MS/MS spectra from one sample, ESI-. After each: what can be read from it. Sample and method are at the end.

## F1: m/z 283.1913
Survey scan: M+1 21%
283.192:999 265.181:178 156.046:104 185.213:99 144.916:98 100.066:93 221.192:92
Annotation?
Ion formula probably C16H27O4-. This scan alone may not settle the call. Retention 1316 s. CE 25.

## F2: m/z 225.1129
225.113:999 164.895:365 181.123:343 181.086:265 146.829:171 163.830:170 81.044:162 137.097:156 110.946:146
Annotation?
Ion formula probably C12H17O4-. This scan alone may not settle the call. The spectrum may be mixed. Retention 1316 s. CE 25.

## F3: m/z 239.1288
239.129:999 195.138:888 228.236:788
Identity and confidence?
Ion formula probably C13H19O4-. This scan alone may not settle the call. The spectrum may be mixed. Retention 1316 s. CE 25.

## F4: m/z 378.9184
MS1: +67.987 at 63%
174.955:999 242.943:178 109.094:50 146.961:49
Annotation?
Reads as inorganic or metal-containing ion. Confidence 0.80. Retention 1317 s. CE 25.

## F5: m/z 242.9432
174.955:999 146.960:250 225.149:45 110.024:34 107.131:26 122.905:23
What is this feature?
Reads as inorganic or metal-containing ion. This scan alone may not settle the call. Confidence 0.78. The spectrum may be mixed. Retention 1317 s. CE 25.

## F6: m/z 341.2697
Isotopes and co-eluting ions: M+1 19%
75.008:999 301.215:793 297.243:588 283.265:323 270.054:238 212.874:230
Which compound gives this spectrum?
Ion formula probably C20H37O4-. This scan alone may not settle the call. Retention 1318 s. CE 25.

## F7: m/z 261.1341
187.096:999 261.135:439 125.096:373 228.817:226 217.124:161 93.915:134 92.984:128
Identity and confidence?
The ion is C12H21O6-. This scan alone may not settle the call. The spectrum may be mixed. Retention 1318 s. CE 25.

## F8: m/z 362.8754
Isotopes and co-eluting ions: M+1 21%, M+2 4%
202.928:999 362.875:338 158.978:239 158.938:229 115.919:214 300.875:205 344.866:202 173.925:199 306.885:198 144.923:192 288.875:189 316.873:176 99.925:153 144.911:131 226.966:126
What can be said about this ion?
Reads as inorganic or metal-containing ion. Confidence 0.80. Retention 1318 s. CE 25.

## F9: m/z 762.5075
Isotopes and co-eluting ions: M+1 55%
255.233:999[C16H31O2-] 327.233:857[C22H31O2-] 283.241:411 762.508:398[precursor] 340.941:287 230.793:279 386.033:246 529.224:241 178.854:231
Best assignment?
[M-H]- of PE 38:6, C43H74NO8P. This scan alone may not settle the call. Confidence 0.92. Retention 1319 s. CE 25.

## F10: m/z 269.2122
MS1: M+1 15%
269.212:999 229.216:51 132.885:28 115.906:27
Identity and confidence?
Ion formula probably C16H29O3-. Retention 1320 s. CE 25.

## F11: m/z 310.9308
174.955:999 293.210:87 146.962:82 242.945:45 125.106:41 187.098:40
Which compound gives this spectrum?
Reads as inorganic or metal-containing ion. Confidence 0.80. The spectrum may be mixed. Retention 1320 s. CE 25.

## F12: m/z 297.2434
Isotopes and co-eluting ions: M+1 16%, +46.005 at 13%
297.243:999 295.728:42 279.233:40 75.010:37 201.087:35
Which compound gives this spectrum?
The ion is C18H33O3-. Retention 1320 s. CE 25.

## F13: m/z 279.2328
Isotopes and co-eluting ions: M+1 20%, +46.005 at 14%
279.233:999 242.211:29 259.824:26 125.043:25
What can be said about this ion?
Ion formula probably C18H31O2-. This scan alone may not settle the call. Retention 1320 s. CE 25.

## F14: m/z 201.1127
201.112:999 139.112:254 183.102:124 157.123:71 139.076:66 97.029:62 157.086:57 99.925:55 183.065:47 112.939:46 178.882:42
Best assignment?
Ion formula probably C10H17O4-. The spectrum may be mixed. Retention 1322 s. CE 25.

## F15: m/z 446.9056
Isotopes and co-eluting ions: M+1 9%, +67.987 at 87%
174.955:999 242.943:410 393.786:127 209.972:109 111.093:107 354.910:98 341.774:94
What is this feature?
Reads as inorganic or metal-containing ion. Confidence 0.65. Retention 1322 s. CE 25.

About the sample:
Species: Mus musculus
Instrument: Thermo Q Exactive Plus Orbitrap
Run details: method: negative mode, reversed phase C18; treatment: 24 h fasting then N-acetylcysteine; material: liver; genotype: wild type; time: 3 h NAC; chromatography: Reversed phase; ACQUITY UPLC CSH C18 (100 x 2.1mm,1.7um)
Title: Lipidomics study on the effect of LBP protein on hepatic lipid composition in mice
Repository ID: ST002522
